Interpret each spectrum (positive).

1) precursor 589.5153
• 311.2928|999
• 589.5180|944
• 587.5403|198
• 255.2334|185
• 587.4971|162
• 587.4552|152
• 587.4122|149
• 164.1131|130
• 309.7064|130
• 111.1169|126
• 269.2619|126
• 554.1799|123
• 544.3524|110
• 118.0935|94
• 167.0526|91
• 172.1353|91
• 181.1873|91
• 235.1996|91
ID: Ion formula probably C36H70NaO4+. This scan alone may not settle the call. RT 582 s.

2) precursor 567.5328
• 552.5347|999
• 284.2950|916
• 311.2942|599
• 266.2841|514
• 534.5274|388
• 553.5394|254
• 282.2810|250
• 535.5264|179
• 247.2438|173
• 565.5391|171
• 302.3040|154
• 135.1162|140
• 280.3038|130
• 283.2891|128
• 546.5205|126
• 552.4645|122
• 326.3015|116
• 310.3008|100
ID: Ion formula C36H71O4+; adduct and structure open. This scan alone may not settle the call. Much of the strong signal is not assigned to this ion. RT 581 s.

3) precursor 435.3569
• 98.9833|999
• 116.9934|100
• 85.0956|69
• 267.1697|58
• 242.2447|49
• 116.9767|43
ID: Tentatively Tris(2-ethylhexyl)phosphate, CCCCC(CC)COP(=O)(OCC(CC)CCCC)OCC(CC)CCCC (C24H51O4P, [M+H]+). This scan alone may not settle the call. RT 612 s.
Fragment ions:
  m/z 98.9833 H4O4P+
Chance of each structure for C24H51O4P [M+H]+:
  52% Tris(2-ethylhexyl)phosphate, CCCCC(CC)COP(=O)(OCC(CC)CCCC)OCC(CC)CCCC
  11% trioctyl phosphate, CCCCCCCCOP(=O)(OCCCCCCCC)OCCCCCCCC
  5% tris(6-methylheptan-2-yl) phosphate, CC(C)CCCC(C)OP(=O)(OC(C)CCCC(C)C)OC(C)CCCC(C)C
  3% trioctan-4-yl phosphate, CCCCC(CCC)OP(=O)(OC(CCC)CCCC)OC(CCC)CCCC
  3% tris(5-methylheptyl) phosphate, CCC(C)CCCCOP(=O)(OCCCCC(C)CC)OCCCCC(C)CC
  26% not listed

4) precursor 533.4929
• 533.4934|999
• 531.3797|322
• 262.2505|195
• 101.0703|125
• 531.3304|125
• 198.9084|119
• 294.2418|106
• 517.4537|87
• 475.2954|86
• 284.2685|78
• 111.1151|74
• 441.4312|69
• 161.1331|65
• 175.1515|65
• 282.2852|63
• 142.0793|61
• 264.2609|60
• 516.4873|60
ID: By mass alone: 101.0703 C4H9N2O+. No confident formula. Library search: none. RT 549 s.

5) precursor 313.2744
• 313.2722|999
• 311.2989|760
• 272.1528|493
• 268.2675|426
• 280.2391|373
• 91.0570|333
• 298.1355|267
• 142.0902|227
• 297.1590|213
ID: Ion formula probably C19H37O3+. Possibly formed in the source. RT 508 s.

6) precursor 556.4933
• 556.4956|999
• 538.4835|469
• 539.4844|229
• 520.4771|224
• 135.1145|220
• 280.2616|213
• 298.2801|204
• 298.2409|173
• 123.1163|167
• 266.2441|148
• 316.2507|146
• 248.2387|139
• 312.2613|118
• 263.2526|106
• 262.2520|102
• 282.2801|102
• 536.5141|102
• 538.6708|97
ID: Ion formula probably C33H66NO5+. RT 518 s.

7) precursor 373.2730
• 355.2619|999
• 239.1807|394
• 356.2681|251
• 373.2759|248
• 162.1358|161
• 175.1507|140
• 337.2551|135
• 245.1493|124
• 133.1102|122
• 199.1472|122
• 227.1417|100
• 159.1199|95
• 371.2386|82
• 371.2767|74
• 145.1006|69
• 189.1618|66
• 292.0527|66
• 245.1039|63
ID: C24H37O3+; most likely C24H36O3 as [M+H]+. No structure assigned. RT 599 s.

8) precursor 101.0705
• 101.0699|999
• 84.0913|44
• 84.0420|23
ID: Ion formula probably C4H9N2O+. Possibly formed in the source. RT 588 s.

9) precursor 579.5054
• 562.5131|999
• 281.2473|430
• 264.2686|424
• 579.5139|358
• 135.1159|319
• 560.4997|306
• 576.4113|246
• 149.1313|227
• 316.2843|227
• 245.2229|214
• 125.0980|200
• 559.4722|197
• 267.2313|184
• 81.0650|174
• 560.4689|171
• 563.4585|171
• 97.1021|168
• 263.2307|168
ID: By mass alone: 149.1313 C11H17+, 135.1159 C10H15+. No confident formula. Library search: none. RT 533 s.

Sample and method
Organism or sample type: Homo sapiens
Mass spectrometer: maXis
Study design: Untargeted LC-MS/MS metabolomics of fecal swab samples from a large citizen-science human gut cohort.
Material: feces
Extract: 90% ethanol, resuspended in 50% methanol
Clinical group: unhealthy (not otherwise specified)
Study: AmericanGut3K dataset
MassIVE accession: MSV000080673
